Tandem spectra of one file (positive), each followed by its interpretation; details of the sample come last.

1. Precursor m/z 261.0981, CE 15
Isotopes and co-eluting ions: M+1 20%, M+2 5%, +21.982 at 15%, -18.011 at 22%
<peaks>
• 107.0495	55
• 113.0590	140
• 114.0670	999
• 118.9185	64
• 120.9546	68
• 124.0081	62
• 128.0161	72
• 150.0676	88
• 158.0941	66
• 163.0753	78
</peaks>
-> Best ion formula, uncertain: C12H13N4O3+. Estimated probability 0.57. RT 1.6 min.
Structure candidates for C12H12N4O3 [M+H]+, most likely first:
  0.09 CN1C(N)=NC(=O)C1C1(O)C(=O)Nc2ccccc21
  0.04 Cn1c(N)nc(O)c1C1(O)C(=O)Nc2ccccc21
  0.87 none of these
Peaks:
  107.0495 C7H7O+
  113.0590 C6H9O2+
  114.0670 C4H8N3O+
  163.0753 C10H11O2+ (loss of C2H2N4O)

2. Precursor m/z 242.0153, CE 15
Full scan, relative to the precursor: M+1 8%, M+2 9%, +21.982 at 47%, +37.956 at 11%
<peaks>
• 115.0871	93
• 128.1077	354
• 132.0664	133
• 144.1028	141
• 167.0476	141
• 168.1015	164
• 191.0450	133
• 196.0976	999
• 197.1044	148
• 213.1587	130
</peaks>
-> No annotation. RT 0.8 min.

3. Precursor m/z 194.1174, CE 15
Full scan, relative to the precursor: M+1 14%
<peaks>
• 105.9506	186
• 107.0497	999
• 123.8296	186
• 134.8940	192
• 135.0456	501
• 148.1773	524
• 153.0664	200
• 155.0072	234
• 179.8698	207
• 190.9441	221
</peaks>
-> The ion is C11H16NO2+. Some main peaks are unassigned, so the spectrum may be mixed. RT 0.3 min.

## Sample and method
Mass spectrometer: Waters SYNAPT G2-S
